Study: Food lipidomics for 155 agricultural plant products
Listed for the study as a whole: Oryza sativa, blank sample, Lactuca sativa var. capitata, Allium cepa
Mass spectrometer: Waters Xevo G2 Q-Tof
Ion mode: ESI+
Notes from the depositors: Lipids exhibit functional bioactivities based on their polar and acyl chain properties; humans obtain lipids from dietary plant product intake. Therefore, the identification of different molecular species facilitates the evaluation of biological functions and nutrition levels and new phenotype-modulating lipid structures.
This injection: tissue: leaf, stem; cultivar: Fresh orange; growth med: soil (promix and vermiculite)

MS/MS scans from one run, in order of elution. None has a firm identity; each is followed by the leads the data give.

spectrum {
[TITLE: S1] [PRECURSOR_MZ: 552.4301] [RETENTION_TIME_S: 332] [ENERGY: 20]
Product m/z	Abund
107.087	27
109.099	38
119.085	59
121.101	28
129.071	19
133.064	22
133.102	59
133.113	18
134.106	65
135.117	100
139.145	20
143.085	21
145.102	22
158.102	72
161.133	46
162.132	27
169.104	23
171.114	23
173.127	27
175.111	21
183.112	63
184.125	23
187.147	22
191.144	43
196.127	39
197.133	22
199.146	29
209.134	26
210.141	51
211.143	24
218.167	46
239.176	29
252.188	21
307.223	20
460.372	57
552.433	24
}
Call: By mass alone: 161.133 C12H17+, 145.102 C11H13+, 135.117 C10H15+, 133.102 C10H13+.

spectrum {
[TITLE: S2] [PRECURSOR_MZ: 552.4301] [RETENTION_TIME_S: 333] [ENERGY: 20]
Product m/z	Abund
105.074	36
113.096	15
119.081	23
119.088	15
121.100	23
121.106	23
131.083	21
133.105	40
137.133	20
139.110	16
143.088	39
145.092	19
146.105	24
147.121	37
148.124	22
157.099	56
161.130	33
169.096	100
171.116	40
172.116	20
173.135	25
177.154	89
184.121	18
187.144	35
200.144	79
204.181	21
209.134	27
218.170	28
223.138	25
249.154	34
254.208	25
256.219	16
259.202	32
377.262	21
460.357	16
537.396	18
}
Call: By mass alone: 137.133 C10H17+.

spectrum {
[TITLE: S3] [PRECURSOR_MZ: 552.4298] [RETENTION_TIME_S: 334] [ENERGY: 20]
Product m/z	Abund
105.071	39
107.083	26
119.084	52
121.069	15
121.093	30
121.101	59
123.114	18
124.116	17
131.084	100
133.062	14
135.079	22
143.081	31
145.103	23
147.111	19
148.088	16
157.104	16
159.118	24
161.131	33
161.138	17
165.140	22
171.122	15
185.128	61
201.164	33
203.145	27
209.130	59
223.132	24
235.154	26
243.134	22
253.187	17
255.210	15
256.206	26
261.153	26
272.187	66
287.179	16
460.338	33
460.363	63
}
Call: By mass alone: 159.118 C12H15+, 105.071 C8H9+.

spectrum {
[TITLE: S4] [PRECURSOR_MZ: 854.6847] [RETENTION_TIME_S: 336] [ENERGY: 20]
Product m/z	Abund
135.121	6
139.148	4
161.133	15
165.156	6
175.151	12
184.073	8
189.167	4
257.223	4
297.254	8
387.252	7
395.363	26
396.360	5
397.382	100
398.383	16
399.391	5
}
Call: CCC=CCC=CCC=CCCCCCCCC(=O)OCC1OC(OC2CCC3(C)C(=CCC4C3CCC3(C)C(C(C)CCC(CC)C(C)C)CCC43)C2)C(O)C(O)C1O or a close isomer (C53H88O7, [M+NH4]+). Class: Steroids and steroid derivatives. A better scan would help confirm this.
Possible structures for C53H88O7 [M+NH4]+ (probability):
  0.24 CCC=CCC=CCC=CCCCCCCCC(=O)OCC1OC(OC2CCC3(C)C(=CCC4C3CCC3(C)C(C(C)CCC(CC)C(C)C)CCC43)C2)C(O)C(O)C1O
  0.76 not listed
Fragment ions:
  m/z 139.148 C10H19+
  m/z 161.133 C12H17+
  m/z 387.252 C24H35O4+
  m/z 397.382 C29H49+

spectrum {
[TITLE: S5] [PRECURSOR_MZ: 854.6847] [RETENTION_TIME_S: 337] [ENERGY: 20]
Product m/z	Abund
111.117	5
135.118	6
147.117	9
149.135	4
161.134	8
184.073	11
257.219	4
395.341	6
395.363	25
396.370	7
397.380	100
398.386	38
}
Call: [M+NH4]+ of C53H88O7; a weak lead is CCC=CCC=CCC=CCCCCCCCC(=O)OCC1OC(OC2CCC3(C)C(=CCC4C3CCC3(C)C(C(C)CCC(CC)C(C)C)CCC43)C2)C(O)C(O)C1O or something close to it. Class: Steroids and steroid derivatives. A better scan would help confirm this.
Possible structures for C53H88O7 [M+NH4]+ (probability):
  0.19 CCC=CCC=CCC=CCCCCCCCC(=O)OCC1OC(OC2CCC3(C)C(=CCC4C3CCC3(C)C(C(C)CCC(CC)C(C)C)CCC43)C2)C(O)C(O)C1O
  0.81 not listed
Fragment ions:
  m/z 111.117 C8H15+
  m/z 135.118 C10H15+
  m/z 147.117 C11H15+
  m/z 397.380 C29H49+

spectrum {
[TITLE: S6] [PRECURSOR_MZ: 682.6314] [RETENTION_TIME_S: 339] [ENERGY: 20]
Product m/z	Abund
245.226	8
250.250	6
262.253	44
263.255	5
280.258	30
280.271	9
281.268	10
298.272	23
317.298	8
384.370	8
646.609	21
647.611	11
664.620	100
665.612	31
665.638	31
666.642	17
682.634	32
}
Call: Tentatively the lipid Cer 42:1;O4 (C42H83NO5, [M+H]+).
Fragment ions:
  m/z 245.226 C18H29+
  m/z 262.253 C18H32N+
  m/z 298.272 C18H36NO2+
  m/z 646.609 C42H80NO3+ (loss of 2 H2O)
  m/z 664.620 C42H82NO4+ (loss of H2O)
  m/z 665.612 C42H81O5+ (loss of NH3)
  m/z 682.634 C42H84NO5+ precursor

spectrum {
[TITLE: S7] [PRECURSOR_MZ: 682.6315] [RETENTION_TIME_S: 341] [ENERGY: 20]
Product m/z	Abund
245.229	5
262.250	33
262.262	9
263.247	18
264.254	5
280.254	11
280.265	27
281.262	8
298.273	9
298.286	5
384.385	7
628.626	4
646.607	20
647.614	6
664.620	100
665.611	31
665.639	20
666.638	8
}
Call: Ion C42H84NO5+, likely [M+H]+ of C42H83NO5; structure open.
Fragment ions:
  m/z 245.229 C18H29+
  m/z 280.265 C18H34NO+
  m/z 298.273 C18H36NO2+
  m/z 384.385 C24H50NO2+
  m/z 628.626 C39H82NO4+ (loss of C3H2O)
  m/z 664.620 C42H82NO4+ (loss of H2O)
  m/z 665.611 C42H81O5+ (loss of NH3)

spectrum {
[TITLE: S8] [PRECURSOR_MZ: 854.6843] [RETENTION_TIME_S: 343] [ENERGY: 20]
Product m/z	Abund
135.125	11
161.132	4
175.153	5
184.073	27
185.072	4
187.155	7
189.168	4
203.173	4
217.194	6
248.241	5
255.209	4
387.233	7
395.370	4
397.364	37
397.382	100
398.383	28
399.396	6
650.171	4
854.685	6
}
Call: [M+NH4]+ of C53H88O7; probably CCC=CCC=CCC=CCCCCCCCC(=O)OCC1OC(OC2CCC3(C)C(=CCC4C3CCC3(C)C(C(C)CCC(CC)C(C)C)CCC43)C2)C(O)C(O)C1O or a near isomer. Class: Steroids and steroid derivatives.
Possible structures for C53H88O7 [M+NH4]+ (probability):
  0.14 CCC=CCC=CCC=CCCCCCCCC(=O)OCC1OC(OC2CCC3(C)C(=CCC4C3CCC3(C)C(C(C)CCC(CC)C(C)C)CCC43)C2)C(O)C(O)C1O
  0.03 CC=C(CCC(C)C1CCC2C3CC=C4CC(OC5OC(COC(=O)CCCCCCCC=CCC=CCCCCC)C(O)C(O)C5O)CCC4(C)C3CCC12C)C(C)C
  0.03 CCCCCCC=CCC=CCCCCCCCC(=O)OCC1OC(OC2CCC3(C)C(=CCC4C3CCC3(C)C(C(C)C=CC(C)C(C)C)CCC43)C2)C(O)C(O)C1O
  0.80 not listed
Fragment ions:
  m/z 161.132 C12H17+
  m/z 217.194 C16H25+
  m/z 255.209 C19H27+
  m/z 387.233 C27H31O2+
  m/z 395.370 C29H47+
  m/z 397.364 C25H49O3+
  m/z 397.382 C29H49+
  m/z 399.396 C29H51+
  m/z 854.685 C53H92NO7+ precursor

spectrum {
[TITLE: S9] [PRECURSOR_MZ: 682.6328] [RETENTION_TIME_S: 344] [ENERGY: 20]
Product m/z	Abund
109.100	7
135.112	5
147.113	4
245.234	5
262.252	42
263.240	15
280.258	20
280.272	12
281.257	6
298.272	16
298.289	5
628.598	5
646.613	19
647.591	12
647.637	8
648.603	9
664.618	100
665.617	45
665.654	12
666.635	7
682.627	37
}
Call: Ion C42H84NO5+, likely [M+H]+ of C42H83NO5; structure open. Class: Sphingolipids.
Fragment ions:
  m/z 109.100 C8H13+
  m/z 262.252 C18H32N+
  m/z 298.272 C18H36NO2+
  m/z 628.598 C42H78NO2+ (loss of 3 H2O)
  m/z 646.613 C42H80NO3+ (loss of 2 H2O)
  m/z 664.618 C42H82NO4+ (loss of H2O)
  m/z 682.627 C42H84NO5+ precursor

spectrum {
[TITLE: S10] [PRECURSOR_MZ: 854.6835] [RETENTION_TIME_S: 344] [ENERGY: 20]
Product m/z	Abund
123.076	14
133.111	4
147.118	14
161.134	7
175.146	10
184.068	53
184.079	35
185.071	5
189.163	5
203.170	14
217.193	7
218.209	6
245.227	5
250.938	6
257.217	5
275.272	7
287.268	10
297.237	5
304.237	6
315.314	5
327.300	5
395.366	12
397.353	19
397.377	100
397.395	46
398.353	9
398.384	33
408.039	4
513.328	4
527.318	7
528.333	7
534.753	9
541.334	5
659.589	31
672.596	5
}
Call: Composition C53H92NO7+; not identified further. A better scan would help confirm this. Much of the strong signal is not assigned to this ion.

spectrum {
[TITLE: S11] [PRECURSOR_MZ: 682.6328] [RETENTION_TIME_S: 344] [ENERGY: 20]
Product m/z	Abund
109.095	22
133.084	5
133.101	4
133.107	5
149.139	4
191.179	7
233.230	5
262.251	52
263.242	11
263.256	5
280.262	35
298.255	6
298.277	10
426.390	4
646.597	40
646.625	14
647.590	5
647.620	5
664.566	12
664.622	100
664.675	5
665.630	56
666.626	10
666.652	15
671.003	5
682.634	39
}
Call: Ion C42H84NO5+, likely [M+H]+ of C42H83NO5; structure open. Class: Sphingolipids.
Fragment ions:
  m/z 133.101 C10H13+
  m/z 191.179 C14H23+
  m/z 262.251 C18H32N+
  m/z 280.262 C18H34NO+
  m/z 298.255 C21H32N+
  m/z 664.622 C42H82NO4+ (loss of H2O)
  m/z 682.634 C42H84NO5+ precursor

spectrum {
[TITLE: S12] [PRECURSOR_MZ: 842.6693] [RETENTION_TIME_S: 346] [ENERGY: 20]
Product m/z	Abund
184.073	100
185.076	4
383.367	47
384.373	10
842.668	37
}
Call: Ion C48H93NO8P+, likely [M+H]+ of C48H92NO8P; structure open. Class: Glycerophospholipids. A better scan would help confirm this.
Fragment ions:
  m/z 184.073 C5H15NO4P+
  m/z 383.367 C28H47+
  m/z 842.668 C48H93NO8P+ precursor

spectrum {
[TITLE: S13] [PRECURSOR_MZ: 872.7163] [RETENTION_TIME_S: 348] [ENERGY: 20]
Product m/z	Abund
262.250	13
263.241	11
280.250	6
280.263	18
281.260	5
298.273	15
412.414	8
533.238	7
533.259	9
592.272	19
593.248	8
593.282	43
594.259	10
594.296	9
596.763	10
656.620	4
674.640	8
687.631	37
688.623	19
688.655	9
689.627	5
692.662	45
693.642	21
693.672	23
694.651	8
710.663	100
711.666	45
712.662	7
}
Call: Ion C50H98NO10+, likely [M+H]+ of C50H97NO10; structure open. Class: Sphingolipids. A better scan would help confirm this.
Fragment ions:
  m/z 280.263 C18H34NO+
  m/z 298.273 C18H36NO2+
  m/z 412.414 C26H54NO2+
  m/z 656.620 C40H82NO5+
  m/z 674.640 C44H84NO3+ (loss of C6H14O7)
  m/z 688.655 C45H86NO3+ (loss of C5H12O7)
  m/z 692.662 C44H86NO4+ (loss of C6H12O6)
  m/z 693.642 C44H85O5+ (loss of C6H13NO5)
  m/z 693.672 C45H89O4+ (loss of C5H9NO6)
  m/z 694.651 C47H84NO2+ (loss of C3H14O8)
  m/z 710.663 C44H88NO5+ (loss of C6H10O5)
  m/z 712.662 C47H86NO3+ (loss of C3H12O7)

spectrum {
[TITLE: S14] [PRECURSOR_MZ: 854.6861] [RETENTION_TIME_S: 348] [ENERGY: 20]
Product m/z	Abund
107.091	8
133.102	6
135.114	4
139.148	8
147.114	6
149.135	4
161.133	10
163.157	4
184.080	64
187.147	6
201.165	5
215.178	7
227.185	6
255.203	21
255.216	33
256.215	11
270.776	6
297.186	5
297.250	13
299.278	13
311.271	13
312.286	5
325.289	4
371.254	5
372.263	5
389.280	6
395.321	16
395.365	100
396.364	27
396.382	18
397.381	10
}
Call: Ion formula probably C53H92NO7+. Class: Steroids and steroid derivatives.
Fragment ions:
  m/z 133.102 C10H13+
  m/z 139.148 C10H19+
  m/z 161.133 C12H17+
  m/z 184.080 C5H14NO6+
  m/z 187.147 C14H19+
  m/z 201.165 C15H21+
  m/z 215.178 C16H23+
  m/z 297.186 C20H25O2+
  m/z 311.271 C23H35+
  m/z 325.289 C24H37+
  m/z 395.365 C29H47+
  m/z 396.364 C28H46N+
  m/z 396.382 C25H50NO2+
  m/z 397.381 C29H49+

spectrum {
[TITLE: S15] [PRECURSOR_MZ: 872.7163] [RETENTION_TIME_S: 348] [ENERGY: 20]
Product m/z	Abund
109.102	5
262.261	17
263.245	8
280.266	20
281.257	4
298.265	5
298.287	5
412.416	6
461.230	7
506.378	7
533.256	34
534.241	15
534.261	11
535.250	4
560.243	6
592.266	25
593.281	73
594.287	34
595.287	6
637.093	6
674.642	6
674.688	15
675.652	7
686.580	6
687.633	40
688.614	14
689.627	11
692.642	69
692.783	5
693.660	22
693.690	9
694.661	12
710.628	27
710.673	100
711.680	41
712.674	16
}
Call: Ion C50H98NO10+, likely [M+H]+ of C50H97NO10; structure open. Class: Sphingolipids. A better scan would help confirm this.
Fragment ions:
  m/z 109.102 C8H13+
  m/z 280.266 C18H34NO+
  m/z 412.416 C26H54NO2+
  m/z 674.642 C44H84NO3+ (loss of C6H14O7)
  m/z 688.614 C40H82NO7+ (loss of C10H16O3)
  m/z 689.627 C41H85O7+ (loss of C9H13NO3)
  m/z 693.660 C48H85O2+ (loss of C2H13NO8)
  m/z 693.690 C49H89O+ (loss of CH9NO9)
  m/z 710.628 C43H84NO6+ (loss of C7H14O4)
  m/z 711.680 C45H91O5+ (loss of C5H7NO5)

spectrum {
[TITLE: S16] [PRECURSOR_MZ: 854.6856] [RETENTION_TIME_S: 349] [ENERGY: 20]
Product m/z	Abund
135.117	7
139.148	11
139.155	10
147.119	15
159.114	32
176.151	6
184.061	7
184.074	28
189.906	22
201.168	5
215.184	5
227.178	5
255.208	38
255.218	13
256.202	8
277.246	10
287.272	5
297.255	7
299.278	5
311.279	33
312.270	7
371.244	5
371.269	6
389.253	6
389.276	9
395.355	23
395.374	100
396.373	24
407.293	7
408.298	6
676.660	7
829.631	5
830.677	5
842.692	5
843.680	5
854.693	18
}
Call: Ion formula probably C53H92NO7+. Class: Steroids and steroid derivatives.
Fragment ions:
  m/z 135.117 C10H15+
  m/z 139.148 C10H19+
  m/z 184.061 C8H10NO4+
  m/z 184.074 C12H10NO+
  m/z 227.178 C17H23+
  m/z 255.208 C19H27+
  m/z 287.272 C21H35+
  m/z 297.255 C22H33+
  m/z 312.270 C22H34N+
  m/z 371.244 C20H35O6+
  m/z 389.253 C20H37O7+
  m/z 407.293 C28H39O2+
  m/z 408.298 C20H42NO7+
  m/z 676.660 C44H86NO3+ (loss of C9H6O4)
  m/z 854.693 C53H92NO7+ precursor
